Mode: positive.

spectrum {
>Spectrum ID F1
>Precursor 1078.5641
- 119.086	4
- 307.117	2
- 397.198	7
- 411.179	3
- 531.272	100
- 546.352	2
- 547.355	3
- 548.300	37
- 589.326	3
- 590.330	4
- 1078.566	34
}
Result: Ion formula probably C66H80NO12+. Another ion of the same compound would help confirm this. Some main peaks are unassigned, so the spectrum may be mixed. tR 2.2 min.

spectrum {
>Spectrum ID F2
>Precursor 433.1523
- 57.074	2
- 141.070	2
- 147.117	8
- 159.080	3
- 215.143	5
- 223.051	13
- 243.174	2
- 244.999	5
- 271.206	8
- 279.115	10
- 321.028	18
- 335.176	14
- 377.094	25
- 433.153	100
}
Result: Precursor loses C4H8 to 377.094, H3PO4 to 335.176. Fragments with one fitting formula: 147.117 C11H15+, 141.070 C11H9+. No confident formula. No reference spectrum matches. tR 2.1 min.

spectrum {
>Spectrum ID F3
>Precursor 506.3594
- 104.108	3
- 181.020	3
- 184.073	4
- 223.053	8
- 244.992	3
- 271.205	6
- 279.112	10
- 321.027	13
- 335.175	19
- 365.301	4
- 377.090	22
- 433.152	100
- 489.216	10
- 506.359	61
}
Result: Ion formula probably C26H53NO6P+. Some main peaks are unassigned, so the spectrum may be mixed. tR 2.0 min.

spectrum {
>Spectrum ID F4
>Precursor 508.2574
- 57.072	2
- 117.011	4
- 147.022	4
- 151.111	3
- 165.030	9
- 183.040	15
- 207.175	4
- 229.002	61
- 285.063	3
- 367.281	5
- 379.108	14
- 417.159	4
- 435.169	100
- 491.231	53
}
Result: Ion formula probably C23H44NO7P2+. tR 1.9 min.
Fragment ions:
  491.231 C23H41O7P2+
  435.169 C19H33O7P2+
  379.108 C15H25O7P2+
  229.002 C5H11O6P2+
  207.175 C14H23O+
  165.030 C5H10O4P+

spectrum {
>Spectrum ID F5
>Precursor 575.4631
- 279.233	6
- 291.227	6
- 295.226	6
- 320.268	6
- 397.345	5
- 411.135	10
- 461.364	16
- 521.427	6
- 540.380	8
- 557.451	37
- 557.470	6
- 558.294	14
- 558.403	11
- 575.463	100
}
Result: Ion formula probably C36H63O5+. This scan alone may not settle the call. tR 2.0 min.

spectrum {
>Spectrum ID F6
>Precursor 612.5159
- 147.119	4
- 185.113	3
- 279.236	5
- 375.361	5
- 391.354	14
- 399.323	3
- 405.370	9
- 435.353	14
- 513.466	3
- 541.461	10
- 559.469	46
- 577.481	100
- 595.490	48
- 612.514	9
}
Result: Likely formula C36H66O6 ([M+NH4]+, ion C36H70NO6+). tR 2.1 min.
Fragment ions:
  612.514 C36H70NO6+ precursor
  595.490 C36H67O6+
  577.481 C36H65O5+
  559.469 C36H63O4+
  541.461 C36H61O3+
  405.370 C27H49O2+
  375.361 C26H47O+

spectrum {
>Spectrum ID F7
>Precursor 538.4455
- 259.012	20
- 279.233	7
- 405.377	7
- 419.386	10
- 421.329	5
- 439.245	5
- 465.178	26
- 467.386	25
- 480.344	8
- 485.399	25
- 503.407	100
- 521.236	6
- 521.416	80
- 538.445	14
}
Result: Likely formula C32H56O5 ([M+NH4]+, ion C32H60NO5+). tR 2.0 min.
Fragment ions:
  538.445 C32H60NO5+ precursor
  503.407 C32H55O4+
  485.399 C32H53O3+
  467.386 C32H51O2+
  421.329 C26H45O4+
  419.386 C28H51O2+
  279.233 C18H31O2+

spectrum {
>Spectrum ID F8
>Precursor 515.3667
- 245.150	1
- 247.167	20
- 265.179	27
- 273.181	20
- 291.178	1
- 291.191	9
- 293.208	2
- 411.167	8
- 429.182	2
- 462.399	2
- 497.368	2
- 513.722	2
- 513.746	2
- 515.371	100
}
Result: Ion formula probably C30H52NaO5+. This scan alone may not settle the call. tR 2.3 min.
Fragment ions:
  515.371 C30H52NaO5+ precursor
  293.208 C16H30NaO3+
  291.191 C16H28NaO3+
  273.181 C16H26NaO2+
  247.167 C14H24NaO2+

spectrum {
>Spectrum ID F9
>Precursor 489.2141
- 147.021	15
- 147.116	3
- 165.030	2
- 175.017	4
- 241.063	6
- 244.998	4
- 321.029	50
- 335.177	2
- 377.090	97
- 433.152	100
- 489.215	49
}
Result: Ion formula probably C23H39O7P2+. Another ion of the same compound would help confirm this. tR 2.1 min.
Fragment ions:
  489.215 C23H39O7P2+ precursor
  433.152 C19H31O7P2+
  377.090 C15H23O7P2+
  321.029 C11H15O7P2+
  244.998 C5H11O7P2+
  241.063 C11H14O4P+
  147.021 C5H8O3P+

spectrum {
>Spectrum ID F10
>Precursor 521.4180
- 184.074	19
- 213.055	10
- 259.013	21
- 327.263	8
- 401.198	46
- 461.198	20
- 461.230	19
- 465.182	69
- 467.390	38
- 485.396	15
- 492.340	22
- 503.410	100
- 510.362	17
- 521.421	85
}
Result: Ion formula probably C32H57O5+. This scan alone may not settle the call. tR 2.0 min.

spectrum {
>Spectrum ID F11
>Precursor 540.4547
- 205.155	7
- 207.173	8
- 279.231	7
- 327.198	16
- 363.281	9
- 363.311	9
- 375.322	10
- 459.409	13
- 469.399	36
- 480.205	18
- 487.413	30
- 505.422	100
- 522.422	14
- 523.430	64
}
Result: Precursor loses NH3 to 523.430, H2O + NH3 to 505.422. No confident formula. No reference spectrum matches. tR 2.6 min.

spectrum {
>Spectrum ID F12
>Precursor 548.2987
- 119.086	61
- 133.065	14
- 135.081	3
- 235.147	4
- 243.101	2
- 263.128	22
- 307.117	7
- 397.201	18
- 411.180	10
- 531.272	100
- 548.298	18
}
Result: Likely formula C33H38O6 ([M+NH4]+, ion C33H42NO6+). tR 2.1 min.
Fragment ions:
  548.298 C33H42NO6+ precursor
  531.272 C33H39O6+
  411.180 C24H27O6+
  397.201 C24H29O5+
  307.117 C16H19O6+
  263.128 C15H19O4+
  133.065 C9H9O+
  119.086 C9H11+

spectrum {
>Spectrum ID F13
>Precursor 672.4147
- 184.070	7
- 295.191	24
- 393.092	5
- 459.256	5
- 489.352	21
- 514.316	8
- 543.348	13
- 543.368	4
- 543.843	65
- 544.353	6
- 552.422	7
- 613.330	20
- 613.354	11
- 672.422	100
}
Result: Ion formula probably C33H64NNaO9P+. This scan alone may not settle the call. tR 2.3 min.

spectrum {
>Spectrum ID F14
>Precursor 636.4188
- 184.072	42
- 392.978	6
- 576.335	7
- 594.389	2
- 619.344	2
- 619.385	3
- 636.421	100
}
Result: Ion formula probably C32H63NO9P+. Class: Glycerophospholipids. tR 2.1 min.
Fragment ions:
  636.421 C32H63NO9P+ precursor
  184.072 C5H15NO4P+
Structure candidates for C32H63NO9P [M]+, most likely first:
  CCCCCCCCCCCCCCCC(=O)OCCC(COP(=O)(O)OCC[N+](C)(C)C)OC(=O)CCCCCC=O: 0.25
  CCCCCC=CCC=CCCCCCCCCCC(=O)OCC(COP(=O)(O)OCC[N+](C)(C)C)OCOCCOC: 0.15
  something else: 0.60

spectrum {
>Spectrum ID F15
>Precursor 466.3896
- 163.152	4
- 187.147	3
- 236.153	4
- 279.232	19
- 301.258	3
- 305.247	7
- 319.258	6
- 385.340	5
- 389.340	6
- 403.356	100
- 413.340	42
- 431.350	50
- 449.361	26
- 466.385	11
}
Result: A weak lead: FA 28:4;O2, C28H48O4, [M+NH4]+. tR 2.0 min.
Fragment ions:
  466.385 C28H52NO4+ precursor
  449.361 C28H49O4+
  431.350 C28H47O3+
  413.340 C28H45O2+
  403.356 C27H47O2+
  389.340 C26H45O2+
  305.247 C20H33O2+
  279.232 C18H31O2+

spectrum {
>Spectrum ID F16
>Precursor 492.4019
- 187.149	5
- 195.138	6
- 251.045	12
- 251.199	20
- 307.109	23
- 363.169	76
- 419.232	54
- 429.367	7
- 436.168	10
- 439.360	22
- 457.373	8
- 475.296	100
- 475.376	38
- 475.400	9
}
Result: Ion formula probably C30H54NO4+. The call may need more than this one scan. Some main peaks are unassigned, so the spectrum may be mixed. tR 2.2 min.

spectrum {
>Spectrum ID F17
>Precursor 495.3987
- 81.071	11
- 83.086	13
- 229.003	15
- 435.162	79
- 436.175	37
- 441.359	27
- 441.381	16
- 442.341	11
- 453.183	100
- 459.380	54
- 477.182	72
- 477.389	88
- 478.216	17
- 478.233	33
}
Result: Ion formula probably C30H55O5+. This scan alone may not settle the call. tR 1.9 min.

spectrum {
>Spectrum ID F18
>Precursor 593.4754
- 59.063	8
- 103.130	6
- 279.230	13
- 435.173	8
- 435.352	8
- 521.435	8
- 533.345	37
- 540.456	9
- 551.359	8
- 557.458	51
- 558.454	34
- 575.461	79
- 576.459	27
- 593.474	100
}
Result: The ion is C36H65O6+. This scan alone may not settle the call. tR 1.9 min.

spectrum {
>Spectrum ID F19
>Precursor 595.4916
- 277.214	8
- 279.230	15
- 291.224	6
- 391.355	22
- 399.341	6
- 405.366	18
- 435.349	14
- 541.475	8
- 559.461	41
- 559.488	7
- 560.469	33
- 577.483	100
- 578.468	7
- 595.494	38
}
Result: Likely formula C36H66O6 ([M+H]+, ion C36H67O6+). tR 2.4 min.
Fragment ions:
  595.494 C36H67O6+ precursor
  577.483 C36H65O5+
  435.349 C27H47O4+
  391.355 C26H47O2+
  279.230 C18H31O2+
Structure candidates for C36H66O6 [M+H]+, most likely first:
  CCCCCCC(O)CC=CCCCCCCC(C(=O)O)C(=CCC(O)CCCCCC)CCCCCCCC(=O)O: 0.05
  CCCCCCC(O)CC=CCCCCCCC(C(=O)O)C(=CCCCCCCCCO)CCCCCCCC(=O)O: 0.04
  something else: 0.91

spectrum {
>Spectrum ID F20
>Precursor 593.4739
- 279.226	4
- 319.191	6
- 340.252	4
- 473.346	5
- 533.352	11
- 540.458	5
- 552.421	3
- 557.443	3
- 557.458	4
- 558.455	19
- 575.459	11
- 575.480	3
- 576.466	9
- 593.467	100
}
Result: Precursor loses 2 H2O to 557.458. No confident formula. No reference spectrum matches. tR 2.3 min.

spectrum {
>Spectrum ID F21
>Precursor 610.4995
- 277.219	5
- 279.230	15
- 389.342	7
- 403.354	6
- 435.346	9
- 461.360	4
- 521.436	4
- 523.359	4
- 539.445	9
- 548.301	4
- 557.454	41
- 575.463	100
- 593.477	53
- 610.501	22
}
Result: Likely formula C36H64O6 ([M+NH4]+, ion C36H68NO6+). tR 1.9 min.
Fragment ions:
  610.501 C36H68NO6+ precursor
  593.477 C36H65O6+
  557.454 C36H61O4+
  539.445 C36H59O3+
  521.436 C36H57O2+
  435.346 C27H47O4+
  389.342 C26H45O2+
  279.230 C18H31O2+

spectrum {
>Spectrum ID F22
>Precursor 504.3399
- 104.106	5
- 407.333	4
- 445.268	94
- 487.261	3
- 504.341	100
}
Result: Likely the lipid LPC O-16:0 (C24H52NO6P, [M+Na]+). tR 2.0 min.
Fragment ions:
  504.341 C24H52NNaO6P+ precursor
  445.268 C21H43NaO6P+
  104.106 C5H14NO+

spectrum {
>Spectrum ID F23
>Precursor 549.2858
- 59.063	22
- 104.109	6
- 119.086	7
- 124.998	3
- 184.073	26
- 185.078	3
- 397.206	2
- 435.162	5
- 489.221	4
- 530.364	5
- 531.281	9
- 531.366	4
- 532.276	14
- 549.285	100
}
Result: Precursor loses H2O to 531.281. Fragments with one fitting formula: 119.086 C9H11+. No confident formula. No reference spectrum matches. tR 2.0 min.

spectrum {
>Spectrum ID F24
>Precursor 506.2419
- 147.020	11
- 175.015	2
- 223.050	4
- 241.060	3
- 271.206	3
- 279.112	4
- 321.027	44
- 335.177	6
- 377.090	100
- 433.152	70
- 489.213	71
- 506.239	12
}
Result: Likely formula C23H38O7P2 ([M+NH4]+, ion C23H42NO7P2+). tR 2.2 min.
Fragment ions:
  506.239 C23H42NO7P2+ precursor
  433.152 C19H31O7P2+
  377.090 C15H23O7P2+
  147.020 C5H8O3P+
Structure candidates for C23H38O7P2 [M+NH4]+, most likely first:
  CC(C)(C)c1cc(C(C)(C)C)c(OP2OCC3(CO2)COP(=O)(O)OC3)c(C(C)(C)C)c1 (in silico): 0.18
  something else: 0.82

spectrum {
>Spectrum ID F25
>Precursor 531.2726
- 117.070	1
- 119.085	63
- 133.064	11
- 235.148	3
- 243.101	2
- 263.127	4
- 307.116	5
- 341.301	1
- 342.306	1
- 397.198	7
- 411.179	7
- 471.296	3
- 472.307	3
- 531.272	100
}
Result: Ion formula probably C33H39O6+. Another ion of the same compound would help confirm this. tR 2.2 min.
Fragment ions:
  531.272 C33H39O6+ precursor
  411.179 C24H27O6+
  307.116 C16H19O6+
  263.127 C15H19O4+
  235.148 C18H19+
  133.064 C9H9O+
  119.085 C9H11+

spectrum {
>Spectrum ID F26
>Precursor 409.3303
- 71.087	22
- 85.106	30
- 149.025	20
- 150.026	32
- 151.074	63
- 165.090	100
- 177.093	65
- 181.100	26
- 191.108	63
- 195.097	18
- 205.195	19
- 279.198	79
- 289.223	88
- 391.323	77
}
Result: Ion formula probably C25H45O4+. This scan alone may not settle the call. tR 2.0 min.

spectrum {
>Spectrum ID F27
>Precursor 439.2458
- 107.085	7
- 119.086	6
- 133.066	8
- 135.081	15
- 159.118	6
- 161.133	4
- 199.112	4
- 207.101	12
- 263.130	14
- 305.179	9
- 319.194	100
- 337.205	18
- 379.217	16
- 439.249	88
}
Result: Fragments with one fitting formula: 119.086 C9H11+, 107.085 C8H11+. No confident formula. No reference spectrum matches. tR 2.0 min.

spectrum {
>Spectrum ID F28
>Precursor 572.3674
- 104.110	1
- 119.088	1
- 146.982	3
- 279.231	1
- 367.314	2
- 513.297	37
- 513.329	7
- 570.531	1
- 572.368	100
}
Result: Likely formula C28H56NO7P ([M+Na]+, ion C28H56NNaO7P+). Class: Glycerophospholipids. tR 2.6 min.
Fragment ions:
  572.368 C28H56NNaO7P+ precursor
  513.329 C26H51NaO6P+
  513.297 C25H47NaO7P+
  146.982 C2H5NaO4P+

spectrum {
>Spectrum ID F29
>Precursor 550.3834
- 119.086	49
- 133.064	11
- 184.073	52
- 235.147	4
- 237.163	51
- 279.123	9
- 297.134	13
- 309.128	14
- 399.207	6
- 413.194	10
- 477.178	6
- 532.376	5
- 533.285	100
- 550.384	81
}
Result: The ion is C28H57NO7P+. Class: Glycerophospholipids. tR 2.4 min.
Fragment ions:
  550.384 C28H57NO7P+ precursor
  532.376 C28H55NO6P+
  184.073 C5H15NO4P+
  133.064 C9H9O+
  119.086 C9H11+

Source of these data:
Source: Homo sapiens
Study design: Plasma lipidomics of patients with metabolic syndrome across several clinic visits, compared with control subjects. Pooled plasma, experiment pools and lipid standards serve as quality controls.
Material: plasma
Clinical group: control
Title: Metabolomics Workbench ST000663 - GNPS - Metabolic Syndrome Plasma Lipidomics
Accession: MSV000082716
